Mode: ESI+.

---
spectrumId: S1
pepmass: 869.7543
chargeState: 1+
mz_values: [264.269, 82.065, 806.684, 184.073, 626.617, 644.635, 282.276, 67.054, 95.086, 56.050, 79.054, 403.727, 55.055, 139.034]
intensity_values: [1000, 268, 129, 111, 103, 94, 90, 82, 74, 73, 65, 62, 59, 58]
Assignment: By mass alone: 95.086 C7H11+, 82.065 C5H8N+, 79.054 C6H7+, 67.054 C5H7+, 56.050 C3H6N+, 55.055 C4H7+. RT 8.9 min.

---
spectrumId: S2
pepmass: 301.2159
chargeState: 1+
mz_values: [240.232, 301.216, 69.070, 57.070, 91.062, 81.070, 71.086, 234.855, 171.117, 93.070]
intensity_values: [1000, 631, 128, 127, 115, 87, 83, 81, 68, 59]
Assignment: Best ion formula, uncertain: C20H29O2+. Some main peaks are unassigned, so the spectrum may be mixed. RT 6.0 min.

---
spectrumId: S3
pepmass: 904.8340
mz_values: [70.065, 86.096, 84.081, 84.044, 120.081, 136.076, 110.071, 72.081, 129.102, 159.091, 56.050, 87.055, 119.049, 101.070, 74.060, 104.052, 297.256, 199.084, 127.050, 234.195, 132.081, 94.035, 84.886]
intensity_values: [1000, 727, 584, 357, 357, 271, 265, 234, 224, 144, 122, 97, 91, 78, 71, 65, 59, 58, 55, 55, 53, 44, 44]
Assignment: By mass alone: 159.091 C10H11N2+, 136.076 C8H10NO+, 132.081 C9H10N+, 129.102 C6H13N2O+, 127.050 C5H7N2O2+, 120.081 C8H10N+, 110.071 C5H8N3+, 101.070 C4H9N2O+, 87.055 C3H7N2O+, 86.096 C5H12N+, 84.081 C5H10N+, 84.044 C4H6NO+, 74.060 C3H8NO+, 72.081 C4H10N+, 70.065 C4H8N+, 56.050 C3H6N+. Commonly read as 136.076 (tyrosine immonium), 120.081 (phenylalanine immonium), 110.071 (histidine immonium), though other structures fit. RT 7.2 min.

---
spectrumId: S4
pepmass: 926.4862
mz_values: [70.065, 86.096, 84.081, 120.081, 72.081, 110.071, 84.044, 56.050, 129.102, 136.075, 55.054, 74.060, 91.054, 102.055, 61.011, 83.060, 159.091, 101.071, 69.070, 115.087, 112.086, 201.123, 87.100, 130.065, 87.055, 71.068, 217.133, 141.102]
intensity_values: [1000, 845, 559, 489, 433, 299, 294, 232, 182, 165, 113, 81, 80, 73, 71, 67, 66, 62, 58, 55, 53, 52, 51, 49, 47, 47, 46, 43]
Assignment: By mass alone: 159.091 C10H11N2+, 136.075 C8H10NO+, 129.102 C6H13N2O+, 120.081 C8H10N+, 115.087 C5H11N2O+, 112.086 C5H10N3+, 110.071 C5H8N3+, 102.055 C4H8NO2+, 101.071 C4H9N2O+, 91.054 C7H7+, 86.096 C5H12N+, 84.081 C5H10N+, 84.044 C4H6NO+, 83.060 C4H7N2+, 74.060 C3H8NO+, 72.081 C4H10N+, 70.065 C4H8N+, 69.070 C5H9+, 56.050 C3H6N+, 55.054 C4H7+. Commonly read as 136.075 (tyrosine immonium), 120.081 (phenylalanine immonium), 110.071 (histidine immonium), though other structures fit. RT 5.6 min.

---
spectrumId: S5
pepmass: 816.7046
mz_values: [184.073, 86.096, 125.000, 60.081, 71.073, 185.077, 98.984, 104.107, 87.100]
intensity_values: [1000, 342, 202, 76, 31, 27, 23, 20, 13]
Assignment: By mass alone: 86.096 C5H12N+, 60.081 C3H10N+. RT 9.0 min.

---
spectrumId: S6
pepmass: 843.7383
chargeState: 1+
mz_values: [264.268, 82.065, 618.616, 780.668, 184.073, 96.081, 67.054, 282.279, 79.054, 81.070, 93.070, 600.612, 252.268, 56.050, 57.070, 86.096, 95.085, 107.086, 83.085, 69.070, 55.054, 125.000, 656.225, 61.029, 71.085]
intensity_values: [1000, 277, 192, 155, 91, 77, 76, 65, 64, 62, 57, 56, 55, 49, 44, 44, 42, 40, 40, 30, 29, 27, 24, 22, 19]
annotation: ["C18H34N+", "C5H8N+", "C41H80NO2+", "C47H90NO7+ (C2H9NO lost)", null, "C6H10N+", "C5H7+", "C18H36NO+", "C6H7+", "C6H9+", "C7H9+", null, "C17H34N+", "C3H6N+", "C4H9+", "C5H12N+", "C7H11+", "C8H11+", null, null, null, null, null, null, null]
Assignment: Ion C49H99N2O8+, likely [M+NH4]+ of C49H95NO8; structure open. (p = 0.89). RT 9.2 min.

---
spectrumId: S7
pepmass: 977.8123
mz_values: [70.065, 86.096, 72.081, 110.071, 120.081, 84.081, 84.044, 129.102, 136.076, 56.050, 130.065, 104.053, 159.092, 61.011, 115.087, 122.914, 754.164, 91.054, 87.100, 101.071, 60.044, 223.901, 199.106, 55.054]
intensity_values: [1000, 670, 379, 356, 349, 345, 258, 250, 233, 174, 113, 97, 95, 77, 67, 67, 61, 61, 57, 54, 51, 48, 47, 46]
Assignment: By mass alone: 159.092 C10H11N2+, 136.076 C8H10NO+, 130.065 C9H8N+, 129.102 C6H13N2O+, 120.081 C8H10N+, 115.087 C5H11N2O+, 110.071 C5H8N3+, 101.071 C4H9N2O+, 91.054 C7H7+, 86.096 C5H12N+, 84.081 C5H10N+, 84.044 C4H6NO+, 72.081 C4H10N+, 70.065 C4H8N+, 60.044 C2H6NO+, 56.050 C3H6N+. Commonly read as 136.076 (tyrosine immonium), 120.081 (phenylalanine immonium), 110.071 (histidine immonium), though other structures fit. RT 5.6 min.

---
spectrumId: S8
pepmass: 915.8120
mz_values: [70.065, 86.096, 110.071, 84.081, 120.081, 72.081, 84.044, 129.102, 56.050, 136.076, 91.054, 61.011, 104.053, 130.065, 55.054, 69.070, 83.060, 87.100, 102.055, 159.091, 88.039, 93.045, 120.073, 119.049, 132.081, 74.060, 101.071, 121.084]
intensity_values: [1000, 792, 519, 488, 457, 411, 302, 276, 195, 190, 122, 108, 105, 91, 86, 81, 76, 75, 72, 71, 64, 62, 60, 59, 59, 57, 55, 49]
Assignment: By mass alone: 159.091 C10H11N2+, 136.076 C8H10NO+, 132.081 C9H10N+, 130.065 C9H8N+, 129.102 C6H13N2O+, 120.081 C8H10N+, 110.071 C5H8N3+, 102.055 C4H8NO2+, 101.071 C4H9N2O+, 93.045 C5H5N2+, 91.054 C7H7+, 88.039 C3H6NO2+, 86.096 C5H12N+, 84.081 C5H10N+, 84.044 C4H6NO+, 83.060 C4H7N2+, 74.060 C3H8NO+, 72.081 C4H10N+, 70.065 C4H8N+, 69.070 C5H9+, 56.050 C3H6N+, 55.054 C4H7+. Commonly read as 136.076 (tyrosine immonium), 120.081 (phenylalanine immonium), 110.071 (histidine immonium), though other structures fit. RT 5.6 min.

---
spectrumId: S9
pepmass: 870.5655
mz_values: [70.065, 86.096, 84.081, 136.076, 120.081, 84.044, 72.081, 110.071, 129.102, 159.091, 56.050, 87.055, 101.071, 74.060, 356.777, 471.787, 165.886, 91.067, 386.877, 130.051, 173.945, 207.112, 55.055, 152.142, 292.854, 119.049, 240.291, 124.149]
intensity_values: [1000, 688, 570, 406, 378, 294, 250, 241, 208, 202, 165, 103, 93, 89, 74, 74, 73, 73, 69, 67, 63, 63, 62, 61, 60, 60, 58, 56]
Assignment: By mass alone: 159.091 C10H11N2+, 136.076 C8H10NO+, 129.102 C6H13N2O+, 120.081 C8H10N+, 110.071 C5H8N3+, 101.071 C4H9N2O+, 87.055 C3H7N2O+, 86.096 C5H12N+, 84.081 C5H10N+, 84.044 C4H6NO+, 74.060 C3H8NO+, 72.081 C4H10N+, 70.065 C4H8N+, 56.050 C3H6N+, 55.055 C4H7+. Commonly read as 159.091 (tryptophan immonium), 136.076 (tyrosine immonium), 120.081 (phenylalanine immonium), though other structures fit. RT 7.6 min.

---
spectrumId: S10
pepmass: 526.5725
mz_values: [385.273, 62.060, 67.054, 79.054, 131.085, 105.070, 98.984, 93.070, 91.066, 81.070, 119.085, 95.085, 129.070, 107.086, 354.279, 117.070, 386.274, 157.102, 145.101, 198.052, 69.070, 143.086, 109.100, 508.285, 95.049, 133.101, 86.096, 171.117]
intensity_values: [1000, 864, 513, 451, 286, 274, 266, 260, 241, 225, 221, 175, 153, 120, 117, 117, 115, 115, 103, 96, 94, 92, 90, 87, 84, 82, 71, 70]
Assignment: By mass alone: 171.117 C13H15+, 145.101 C11H13+, 133.101 C10H13+, 131.085 C10H11+, 129.070 C10H9+, 119.085 C9H11+, 117.070 C9H9+, 109.100 C8H13+, 107.086 C8H11+, 105.070 C8H9+, 95.085 C7H11+, 95.049 C6H7O+, 93.070 C7H9+, 86.096 C5H12N+, 81.070 C6H9+, 79.054 C6H7+, 69.070 C5H9+, 67.054 C5H7+, 62.060 C2H8NO+. RT 7.3 min.

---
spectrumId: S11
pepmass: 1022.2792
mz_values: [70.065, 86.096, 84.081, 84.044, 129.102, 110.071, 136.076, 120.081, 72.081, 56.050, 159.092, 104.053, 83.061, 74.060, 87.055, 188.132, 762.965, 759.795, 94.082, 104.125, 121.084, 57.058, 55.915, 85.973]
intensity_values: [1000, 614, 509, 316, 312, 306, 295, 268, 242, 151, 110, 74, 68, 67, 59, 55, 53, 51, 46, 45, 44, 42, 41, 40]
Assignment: By mass alone: 159.092 C10H11N2+, 136.076 C8H10NO+, 129.102 C6H13N2O+, 120.081 C8H10N+, 110.071 C5H8N3+, 87.055 C3H7N2O+, 86.096 C5H12N+, 84.081 C5H10N+, 84.044 C4H6NO+, 83.061 C4H7N2+, 74.060 C3H8NO+, 72.081 C4H10N+, 70.065 C4H8N+, 56.050 C3H6N+. Commonly read as 136.076 (tyrosine immonium), 120.081 (phenylalanine immonium), 110.071 (histidine immonium), though other structures fit. RT 5.9 min.

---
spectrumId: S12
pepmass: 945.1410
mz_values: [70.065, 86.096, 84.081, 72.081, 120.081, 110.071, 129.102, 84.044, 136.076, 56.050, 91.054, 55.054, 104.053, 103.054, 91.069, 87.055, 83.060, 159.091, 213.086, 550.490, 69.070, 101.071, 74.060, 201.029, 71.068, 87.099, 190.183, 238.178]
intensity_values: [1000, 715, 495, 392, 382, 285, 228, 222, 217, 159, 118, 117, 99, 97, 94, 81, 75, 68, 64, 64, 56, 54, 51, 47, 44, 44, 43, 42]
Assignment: By mass alone: 159.091 C10H11N2+, 136.076 C8H10NO+, 129.102 C6H13N2O+, 120.081 C8H10N+, 110.071 C5H8N3+, 103.054 C8H7+, 101.071 C4H9N2O+, 91.054 C7H7+, 87.055 C3H7N2O+, 86.096 C5H12N+, 84.081 C5H10N+, 84.044 C4H6NO+, 83.060 C4H7N2+, 74.060 C3H8NO+, 72.081 C4H10N+, 70.065 C4H8N+, 69.070 C5H9+, 56.050 C3H6N+, 55.054 C4H7+. Commonly read as 136.076 (tyrosine immonium), 120.081 (phenylalanine immonium), 110.071 (histidine immonium), though other structures fit. RT 5.7 min.

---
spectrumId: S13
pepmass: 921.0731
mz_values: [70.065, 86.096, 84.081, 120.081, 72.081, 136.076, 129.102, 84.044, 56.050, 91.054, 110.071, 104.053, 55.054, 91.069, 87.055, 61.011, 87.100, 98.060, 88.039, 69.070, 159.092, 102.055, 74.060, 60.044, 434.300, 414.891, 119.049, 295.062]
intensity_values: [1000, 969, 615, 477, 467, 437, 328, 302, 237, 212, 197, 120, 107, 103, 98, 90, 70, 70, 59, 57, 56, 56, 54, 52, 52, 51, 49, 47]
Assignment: By mass alone: 159.092 C10H11N2+, 136.076 C8H10NO+, 129.102 C6H13N2O+, 120.081 C8H10N+, 110.071 C5H8N3+, 102.055 C4H8NO2+, 98.060 C5H8NO+, 91.054 C7H7+, 88.039 C3H6NO2+, 87.055 C3H7N2O+, 86.096 C5H12N+, 84.081 C5H10N+, 84.044 C4H6NO+, 74.060 C3H8NO+, 72.081 C4H10N+, 70.065 C4H8N+, 69.070 C5H9+, 60.044 C2H6NO+, 56.050 C3H6N+, 55.054 C4H7+. Commonly read as 136.076 (tyrosine immonium), 120.081 (phenylalanine immonium), 110.071 (histidine immonium), though other structures fit. RT 5.6 min.

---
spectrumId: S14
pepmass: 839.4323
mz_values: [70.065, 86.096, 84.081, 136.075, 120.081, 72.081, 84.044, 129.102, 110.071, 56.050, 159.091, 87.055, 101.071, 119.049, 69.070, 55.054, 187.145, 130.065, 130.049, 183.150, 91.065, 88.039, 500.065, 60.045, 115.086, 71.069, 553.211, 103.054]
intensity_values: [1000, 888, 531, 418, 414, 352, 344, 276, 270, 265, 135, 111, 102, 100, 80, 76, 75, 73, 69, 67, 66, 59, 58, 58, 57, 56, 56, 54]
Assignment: By mass alone: 159.091 C10H11N2+, 136.075 C8H10NO+, 130.065 C9H8N+, 130.049 C5H8NO3+, 129.102 C6H13N2O+, 120.081 C8H10N+, 115.086 C5H11N2O+, 110.071 C5H8N3+, 103.054 C8H7+, 101.071 C4H9N2O+, 88.039 C3H6NO2+, 87.055 C3H7N2O+, 86.096 C5H12N+, 84.081 C5H10N+, 84.044 C4H6NO+, 72.081 C4H10N+, 70.065 C4H8N+, 69.070 C5H9+, 60.045 C2H6NO+, 56.050 C3H6N+, 55.054 C4H7+. Commonly read as 136.075 (tyrosine immonium), 120.081 (phenylalanine immonium), 110.071 (histidine immonium), though other structures fit. RT 5.9 min.

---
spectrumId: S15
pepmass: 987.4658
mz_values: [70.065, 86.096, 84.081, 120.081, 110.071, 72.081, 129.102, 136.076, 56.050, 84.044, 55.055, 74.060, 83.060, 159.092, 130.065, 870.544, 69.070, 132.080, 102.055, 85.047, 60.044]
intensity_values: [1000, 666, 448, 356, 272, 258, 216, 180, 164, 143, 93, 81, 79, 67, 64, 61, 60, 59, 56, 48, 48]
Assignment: By mass alone: 159.092 C10H11N2+, 136.076 C8H10NO+, 130.065 C9H8N+, 129.102 C6H13N2O+, 120.081 C8H10N+, 110.071 C5H8N3+, 102.055 C4H8NO2+, 86.096 C5H12N+, 84.081 C5H10N+, 84.044 C4H6NO+, 83.060 C4H7N2+, 74.060 C3H8NO+, 72.081 C4H10N+, 70.065 C4H8N+, 69.070 C5H9+, 56.050 C3H6N+, 55.055 C4H7+. Commonly read as 136.076 (tyrosine immonium), 120.081 (phenylalanine immonium), 110.071 (histidine immonium), though other structures fit. RT 5.6 min.

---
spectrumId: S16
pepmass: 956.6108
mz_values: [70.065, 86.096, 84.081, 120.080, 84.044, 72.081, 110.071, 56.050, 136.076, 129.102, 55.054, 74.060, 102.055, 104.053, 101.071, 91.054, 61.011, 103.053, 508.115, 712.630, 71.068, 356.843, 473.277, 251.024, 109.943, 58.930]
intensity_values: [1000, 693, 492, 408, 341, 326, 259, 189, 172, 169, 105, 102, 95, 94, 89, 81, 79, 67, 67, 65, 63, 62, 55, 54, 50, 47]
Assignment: By mass alone: 136.076 C8H10NO+, 129.102 C6H13N2O+, 120.080 C8H10N+, 110.071 C5H8N3+, 102.055 C4H8NO2+, 101.071 C4H9N2O+, 91.054 C7H7+, 86.096 C5H12N+, 84.081 C5H10N+, 84.044 C4H6NO+, 74.060 C3H8NO+, 72.081 C4H10N+, 70.065 C4H8N+, 56.050 C3H6N+, 55.054 C4H7+. Commonly read as 136.076 (tyrosine immonium), 120.080 (phenylalanine immonium), 110.071 (histidine immonium), though other structures fit. RT 5.7 min.

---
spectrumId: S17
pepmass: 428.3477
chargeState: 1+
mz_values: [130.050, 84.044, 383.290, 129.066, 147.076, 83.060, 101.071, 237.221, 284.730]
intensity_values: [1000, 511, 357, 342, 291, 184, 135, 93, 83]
annotation: ["C5H8NO3+", "C4H6NO+", "C21H39N2O4+ (C2H7N lost)", "C5H9N2O2+", "C5H11N2O3+", "C4H7N2+", "C4H9N2O+", "C16H29O+ (C7H17N3O3 lost)", null]
Assignment: A weak lead: FA 18:1 amide of glutamine, C23H42N2O4, [M+NH4]+. (p = 0.57). RT 7.4 min.

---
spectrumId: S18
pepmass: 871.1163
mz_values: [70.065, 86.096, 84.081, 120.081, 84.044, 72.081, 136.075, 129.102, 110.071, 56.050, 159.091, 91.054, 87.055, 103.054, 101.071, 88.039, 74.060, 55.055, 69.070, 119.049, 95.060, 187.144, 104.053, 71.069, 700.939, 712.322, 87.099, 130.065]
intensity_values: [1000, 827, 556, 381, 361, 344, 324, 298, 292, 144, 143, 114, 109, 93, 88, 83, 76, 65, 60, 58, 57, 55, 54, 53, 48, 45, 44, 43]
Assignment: By mass alone: 159.091 C10H11N2+, 136.075 C8H10NO+, 129.102 C6H13N2O+, 120.081 C8H10N+, 110.071 C5H8N3+, 103.054 C8H7+, 101.071 C4H9N2O+, 95.060 C5H7N2+, 91.054 C7H7+, 88.039 C3H6NO2+, 87.055 C3H7N2O+, 86.096 C5H12N+, 84.081 C5H10N+, 84.044 C4H6NO+, 74.060 C3H8NO+, 72.081 C4H10N+, 70.065 C4H8N+, 69.070 C5H9+, 56.050 C3H6N+, 55.055 C4H7+. Commonly read as 136.075 (tyrosine immonium), 120.081 (phenylalanine immonium), 110.071 (histidine immonium), though other structures fit. RT 6.7 min.

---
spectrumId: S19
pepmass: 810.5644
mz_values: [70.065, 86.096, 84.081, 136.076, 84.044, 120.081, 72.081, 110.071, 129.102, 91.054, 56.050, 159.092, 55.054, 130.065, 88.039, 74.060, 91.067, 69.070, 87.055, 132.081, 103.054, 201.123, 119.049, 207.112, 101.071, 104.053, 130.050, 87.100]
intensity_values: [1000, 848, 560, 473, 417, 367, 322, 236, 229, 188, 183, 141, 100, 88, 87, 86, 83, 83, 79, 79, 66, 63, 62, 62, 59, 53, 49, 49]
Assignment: By mass alone: 159.092 C10H11N2+, 136.076 C8H10NO+, 132.081 C9H10N+, 130.065 C9H8N+, 129.102 C6H13N2O+, 120.081 C8H10N+, 110.071 C5H8N3+, 103.054 C8H7+, 101.071 C4H9N2O+, 91.054 C7H7+, 88.039 C3H6NO2+, 87.055 C3H7N2O+, 86.096 C5H12N+, 84.081 C5H10N+, 84.044 C4H6NO+, 74.060 C3H8NO+, 72.081 C4H10N+, 70.065 C4H8N+, 69.070 C5H9+, 56.050 C3H6N+, 55.054 C4H7+. Commonly read as 136.076 (tyrosine immonium), 120.081 (phenylalanine immonium), 110.071 (histidine immonium), though other structures fit. RT 5.6 min.

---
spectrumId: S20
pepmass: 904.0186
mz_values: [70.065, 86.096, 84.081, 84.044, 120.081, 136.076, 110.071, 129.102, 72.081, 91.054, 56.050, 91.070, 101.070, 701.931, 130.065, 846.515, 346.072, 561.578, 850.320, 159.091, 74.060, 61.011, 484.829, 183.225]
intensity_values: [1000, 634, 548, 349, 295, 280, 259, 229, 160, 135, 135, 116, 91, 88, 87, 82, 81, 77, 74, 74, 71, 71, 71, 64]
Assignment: By mass alone: 159.091 C10H11N2+, 136.076 C8H10NO+, 130.065 C9H8N+, 129.102 C6H13N2O+, 120.081 C8H10N+, 110.071 C5H8N3+, 101.070 C4H9N2O+, 91.054 C7H7+, 86.096 C5H12N+, 84.081 C5H10N+, 84.044 C4H6NO+, 74.060 C3H8NO+, 72.081 C4H10N+, 70.065 C4H8N+, 56.050 C3H6N+. Commonly read as 136.076 (tyrosine immonium), 120.081 (phenylalanine immonium), 110.071 (histidine immonium), though other structures fit. RT 7.6 min.

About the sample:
Organism or sample type: Mus musculus
Acquired on: Q Exactive
Study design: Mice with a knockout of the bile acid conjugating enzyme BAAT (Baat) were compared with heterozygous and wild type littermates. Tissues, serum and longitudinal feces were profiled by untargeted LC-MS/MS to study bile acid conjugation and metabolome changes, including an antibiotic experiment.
Extract: 70% methanol
Material: liver
Genotype: Baat knockout
Project: BAAT knockout mouse metabolome
